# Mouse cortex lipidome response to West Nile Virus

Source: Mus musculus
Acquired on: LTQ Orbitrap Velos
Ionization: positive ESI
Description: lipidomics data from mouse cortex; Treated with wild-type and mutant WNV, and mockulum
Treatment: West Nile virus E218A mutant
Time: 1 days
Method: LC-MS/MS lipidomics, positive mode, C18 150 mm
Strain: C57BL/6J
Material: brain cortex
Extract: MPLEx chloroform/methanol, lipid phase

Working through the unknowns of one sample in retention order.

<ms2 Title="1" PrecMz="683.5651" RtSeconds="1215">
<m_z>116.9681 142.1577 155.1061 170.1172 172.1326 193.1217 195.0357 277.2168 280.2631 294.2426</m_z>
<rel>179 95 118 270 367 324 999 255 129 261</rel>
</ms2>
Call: Unassigned.

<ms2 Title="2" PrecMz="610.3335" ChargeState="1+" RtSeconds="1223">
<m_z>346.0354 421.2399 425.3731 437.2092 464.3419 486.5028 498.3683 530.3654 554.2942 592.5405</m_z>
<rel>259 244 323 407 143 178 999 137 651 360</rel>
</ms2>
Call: Reads as siloxane background ion. A better scan would help confirm this. Estimated probability 0.93.

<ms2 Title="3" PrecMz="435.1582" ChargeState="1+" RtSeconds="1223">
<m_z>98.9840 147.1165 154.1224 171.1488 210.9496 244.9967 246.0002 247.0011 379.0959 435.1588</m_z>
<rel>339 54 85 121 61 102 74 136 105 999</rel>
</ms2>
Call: Precursor loses C4H8 to 379.0959. Small ions: 154.1224 C9H16NO+, 147.1165 C11H15+.

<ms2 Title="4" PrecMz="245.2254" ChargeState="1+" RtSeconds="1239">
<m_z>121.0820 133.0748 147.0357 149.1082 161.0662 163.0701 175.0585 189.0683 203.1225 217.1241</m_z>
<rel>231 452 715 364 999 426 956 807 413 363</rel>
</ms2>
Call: The ion is C18H29+. A better scan would help confirm this. Much of the strong signal is not assigned to this ion.

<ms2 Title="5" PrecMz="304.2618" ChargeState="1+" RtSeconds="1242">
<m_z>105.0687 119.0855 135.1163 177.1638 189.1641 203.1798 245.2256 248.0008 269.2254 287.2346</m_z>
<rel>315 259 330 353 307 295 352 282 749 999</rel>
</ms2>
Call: The ion is C20H34NO+. Estimated probability 0.98.
Peak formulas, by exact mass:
  105.0687 C8H9+ (C12H25NO lost)
  119.0855 C9H11+ (C11H23NO lost)
  135.1163 C10H15+ (C10H19NO lost)
  177.1638 C13H21+ (C7H13NO lost)
  189.1641 C14H21+ (C6H13NO lost)
  203.1798 C15H23+ (C5H11NO lost)
  245.2256 C18H29+ (C2H5NO lost)
  269.2254 C20H29+ (H2O + NH3 lost)

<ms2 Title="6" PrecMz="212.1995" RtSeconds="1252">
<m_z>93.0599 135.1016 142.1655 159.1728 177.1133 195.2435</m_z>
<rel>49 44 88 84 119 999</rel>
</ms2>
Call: Ion formula probably C13H26NO+. Much of the strong signal is not assigned to this ion.

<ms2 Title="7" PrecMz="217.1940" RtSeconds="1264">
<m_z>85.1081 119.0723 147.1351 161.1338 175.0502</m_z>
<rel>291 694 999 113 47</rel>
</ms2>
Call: The ion is C16H25+. A better scan would help confirm this. Much of the strong signal is not assigned to this ion.

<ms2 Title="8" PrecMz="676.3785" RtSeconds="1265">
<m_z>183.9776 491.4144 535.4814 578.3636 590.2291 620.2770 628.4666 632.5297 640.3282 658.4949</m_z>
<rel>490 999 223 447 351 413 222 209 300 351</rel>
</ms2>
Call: Ion formula probably C33H59NO11P+. A better scan would help confirm this.

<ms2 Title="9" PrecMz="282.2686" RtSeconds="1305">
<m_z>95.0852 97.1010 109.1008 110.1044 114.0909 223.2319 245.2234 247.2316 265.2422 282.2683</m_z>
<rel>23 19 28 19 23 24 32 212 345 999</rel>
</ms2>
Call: Ion formula probably C18H34NO+. What was isolated is the M+2 isotope of that ion.

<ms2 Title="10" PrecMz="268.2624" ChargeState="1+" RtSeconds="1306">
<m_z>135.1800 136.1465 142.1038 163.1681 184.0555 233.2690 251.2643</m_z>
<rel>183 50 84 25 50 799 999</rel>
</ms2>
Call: The ion is C17H34NO+. A better scan would help confirm this. Much of the strong signal is not assigned to this ion.

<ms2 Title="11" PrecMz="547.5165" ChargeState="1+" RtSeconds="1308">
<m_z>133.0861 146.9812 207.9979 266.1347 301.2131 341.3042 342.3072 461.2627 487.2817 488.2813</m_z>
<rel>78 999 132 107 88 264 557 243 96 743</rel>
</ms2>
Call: Small ions: 133.0861 C6H13O3+.

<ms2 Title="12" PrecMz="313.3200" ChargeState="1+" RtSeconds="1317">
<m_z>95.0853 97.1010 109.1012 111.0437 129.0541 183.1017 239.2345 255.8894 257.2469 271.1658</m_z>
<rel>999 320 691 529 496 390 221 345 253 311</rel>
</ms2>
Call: Small ions: 109.1012 C8H13+, 97.1010 C7H13+, 95.0853 C7H11+.

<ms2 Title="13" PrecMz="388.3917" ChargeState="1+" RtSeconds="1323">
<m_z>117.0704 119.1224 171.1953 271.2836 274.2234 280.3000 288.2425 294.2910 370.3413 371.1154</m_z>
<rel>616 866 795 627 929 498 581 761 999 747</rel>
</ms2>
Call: Ion formula probably C27H50N+.

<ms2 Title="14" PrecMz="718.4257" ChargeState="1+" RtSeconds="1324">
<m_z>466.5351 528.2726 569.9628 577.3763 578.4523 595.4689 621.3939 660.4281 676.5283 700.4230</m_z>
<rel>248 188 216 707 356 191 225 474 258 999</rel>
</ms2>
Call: Ion formula probably C36H65NO11P+. A better scan would help confirm this.

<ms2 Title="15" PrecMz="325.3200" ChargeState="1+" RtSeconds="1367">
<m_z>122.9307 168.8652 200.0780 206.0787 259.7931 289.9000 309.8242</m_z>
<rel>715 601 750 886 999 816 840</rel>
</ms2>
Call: Ion formula probably C20H41N2O+. A better scan would help confirm this.

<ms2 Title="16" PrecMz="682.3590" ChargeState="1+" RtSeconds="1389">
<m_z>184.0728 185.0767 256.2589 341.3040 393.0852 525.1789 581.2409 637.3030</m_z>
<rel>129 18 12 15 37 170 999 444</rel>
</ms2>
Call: Ranked ion formulas (unconfirmed): C31H56NO15+ (score 0.17, explains 92%). Precursor loses C2H7N to 637.3030.

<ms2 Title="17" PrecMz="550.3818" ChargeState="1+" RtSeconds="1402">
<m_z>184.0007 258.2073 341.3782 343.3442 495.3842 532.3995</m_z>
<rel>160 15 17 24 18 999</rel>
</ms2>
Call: The ion is C28H57NO7P+. A better scan would help confirm this.

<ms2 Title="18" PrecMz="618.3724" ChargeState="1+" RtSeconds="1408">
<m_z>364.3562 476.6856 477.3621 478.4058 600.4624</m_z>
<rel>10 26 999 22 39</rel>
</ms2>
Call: The ion is C31H57NO9P+. A better scan would help confirm this.

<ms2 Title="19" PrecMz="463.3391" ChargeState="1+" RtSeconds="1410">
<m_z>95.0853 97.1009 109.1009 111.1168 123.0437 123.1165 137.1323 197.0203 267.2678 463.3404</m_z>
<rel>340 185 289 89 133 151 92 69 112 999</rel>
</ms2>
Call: Ion formula probably C28H47O5+. Estimated probability 0.60.
Peak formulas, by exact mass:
  95.0853 C7H11+
  97.1009 C7H13+
  109.1009 C8H13+
  111.1168 C8H15+
  123.0437 C7H7O2+
  123.1165 C9H15+
  137.1323 C10H17+
  267.2678 C18H35O+ (C10H12O4 lost)
  463.3404 C28H47O5+ (precursor)

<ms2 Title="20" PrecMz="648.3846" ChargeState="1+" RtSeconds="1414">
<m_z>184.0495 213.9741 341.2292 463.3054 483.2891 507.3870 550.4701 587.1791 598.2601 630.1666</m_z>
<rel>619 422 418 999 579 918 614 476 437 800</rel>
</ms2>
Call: The ion is C32H59NO10P+. A better scan would help confirm this.

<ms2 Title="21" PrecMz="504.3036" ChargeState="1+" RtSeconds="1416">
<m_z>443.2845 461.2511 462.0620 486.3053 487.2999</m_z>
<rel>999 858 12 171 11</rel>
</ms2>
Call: The ion is C23H48NNaO7P+. A better scan would help confirm this.

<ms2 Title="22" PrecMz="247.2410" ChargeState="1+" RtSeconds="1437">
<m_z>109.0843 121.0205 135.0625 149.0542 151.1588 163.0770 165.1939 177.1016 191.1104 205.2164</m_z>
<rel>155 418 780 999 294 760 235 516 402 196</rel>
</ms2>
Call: The ion is C18H31+. A better scan would help confirm this. Much of the strong signal is not assigned to this ion.

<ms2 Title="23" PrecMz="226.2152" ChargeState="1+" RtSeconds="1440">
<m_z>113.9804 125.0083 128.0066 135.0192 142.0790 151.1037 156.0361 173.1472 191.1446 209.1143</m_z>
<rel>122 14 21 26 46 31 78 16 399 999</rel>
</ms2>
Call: The ion is C14H28NO+. A better scan would help confirm this. Much of the strong signal is not assigned to this ion.

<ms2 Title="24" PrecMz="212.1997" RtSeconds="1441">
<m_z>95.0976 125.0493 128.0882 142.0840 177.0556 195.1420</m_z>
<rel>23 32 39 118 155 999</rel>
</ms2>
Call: Ion formula probably C13H26NO+. Much of the strong signal is not assigned to this ion.

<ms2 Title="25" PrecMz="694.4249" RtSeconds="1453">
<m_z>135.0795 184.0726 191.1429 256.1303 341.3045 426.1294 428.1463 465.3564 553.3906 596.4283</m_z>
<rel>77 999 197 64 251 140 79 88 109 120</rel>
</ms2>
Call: Ranked ion formulas (unconfirmed): C34H65NO11P+ (score 0.51, explains 75%); C39H61NNaO8+ (score 0.11, explains 75%). Top candidate: [M+H]+ of C34H64NO11P. If C34H65NO11P+: peaks explained: 596.4283 C30H63NO8P+, 465.3564 C28H49O5+, 341.3045 C21H41O3+, 256.1303 C9H23NO5P+, 191.1429 C13H19O+, 184.0726 C5H15NO4P+, 135.0795 C9H11O+.

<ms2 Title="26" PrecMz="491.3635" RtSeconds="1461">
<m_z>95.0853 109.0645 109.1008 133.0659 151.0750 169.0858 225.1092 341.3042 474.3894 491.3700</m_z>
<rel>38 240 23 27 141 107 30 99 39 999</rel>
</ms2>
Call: Small ions: 109.1008 C8H13+, 95.0853 C7H11+.

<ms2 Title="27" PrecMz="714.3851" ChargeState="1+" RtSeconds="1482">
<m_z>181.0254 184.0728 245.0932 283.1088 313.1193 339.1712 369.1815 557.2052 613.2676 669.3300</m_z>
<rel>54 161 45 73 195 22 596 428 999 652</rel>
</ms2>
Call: Ranked ion formulas (unconfirmed): C30H61NNaO16+ (score 0.16, explains 100%). Precursor loses C2H7N to 669.3300.

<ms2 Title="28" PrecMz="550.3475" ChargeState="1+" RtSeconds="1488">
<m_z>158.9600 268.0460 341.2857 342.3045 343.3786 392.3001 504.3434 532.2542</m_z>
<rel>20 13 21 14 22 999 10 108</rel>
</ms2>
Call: Ion formula probably C27H53NO8P+. A better scan would help confirm this.

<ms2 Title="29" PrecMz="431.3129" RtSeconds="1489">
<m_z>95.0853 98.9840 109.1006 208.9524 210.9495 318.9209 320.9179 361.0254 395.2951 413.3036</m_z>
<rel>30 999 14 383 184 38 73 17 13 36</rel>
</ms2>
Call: Ion formula probably C27H43O4+. This spectrum alone may not be enough to confirm it. Much of the strong signal is not assigned to this ion.

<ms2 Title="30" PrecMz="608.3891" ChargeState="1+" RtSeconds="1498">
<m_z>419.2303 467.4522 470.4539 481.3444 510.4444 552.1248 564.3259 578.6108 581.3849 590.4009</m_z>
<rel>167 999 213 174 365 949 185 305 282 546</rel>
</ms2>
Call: Ion formula probably C30H59NO9P+. A better scan would help confirm this.

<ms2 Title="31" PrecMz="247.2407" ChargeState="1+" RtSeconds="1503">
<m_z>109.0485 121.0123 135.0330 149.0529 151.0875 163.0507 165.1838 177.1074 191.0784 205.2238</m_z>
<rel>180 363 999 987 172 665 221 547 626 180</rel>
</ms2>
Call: The ion is C18H31+. A better scan would help confirm this. Much of the strong signal is not assigned to this ion.

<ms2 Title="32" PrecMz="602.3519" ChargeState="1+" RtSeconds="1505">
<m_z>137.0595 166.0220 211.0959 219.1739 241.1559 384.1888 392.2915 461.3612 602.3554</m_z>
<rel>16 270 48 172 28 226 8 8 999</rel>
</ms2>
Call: Likely Cn1c(=O)n(Cc2cc(C(C)(C)C)c(O)c(C(C)(C)C)c2)c(=O)n(Cc2cc(C(C)(C)C)c(O)c(C(C)(C)C)c2)c1=O (C34H49N3O5, [M+Na]+). Estimated probability 0.77.
Peak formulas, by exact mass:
  137.0595 C8H9O2+
  166.0220 C4H5N3NaO3+
  211.0959 C11H15O4+
  219.1739 C15H23O+ from *Cc1cc(C(C)(C)C)c(O)c(C(C)(C)C)c1
  241.1559 C15H22NaO+
  384.1888 C19H27N3NaO4+
  602.3554 C34H49N3NaO5+ (precursor)
Structure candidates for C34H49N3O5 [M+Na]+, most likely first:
  Cn1c(=O)n(Cc2cc(C(C)(C)C)c(O)c(C(C)(C)C)c2)c(=O)n(Cc2cc(C(C)(C)C)c(O)c(C(C)(C)C)c2)c1=O: 77%
  none of these: 23%

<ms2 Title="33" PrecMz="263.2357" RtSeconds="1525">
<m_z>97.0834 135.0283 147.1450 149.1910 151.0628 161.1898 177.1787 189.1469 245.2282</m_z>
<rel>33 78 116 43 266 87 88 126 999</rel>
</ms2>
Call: The ion is C18H31O+. A better scan would help confirm this.

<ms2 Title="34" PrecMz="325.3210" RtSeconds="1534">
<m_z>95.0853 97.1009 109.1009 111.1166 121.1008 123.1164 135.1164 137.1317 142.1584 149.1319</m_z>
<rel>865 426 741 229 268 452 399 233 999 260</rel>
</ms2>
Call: Ranked ion formulas (unconfirmed): C20H41N2O+ (score 0.33, explains 96%). Small ions: 142.1584 C9H20N+, 137.1317 C10H17+, 123.1164 C9H15+, 121.1008 C9H13+, 111.1166 C8H15+, 109.1009 C8H13+, 97.1009 C7H13+, 95.0853 C7H11+.
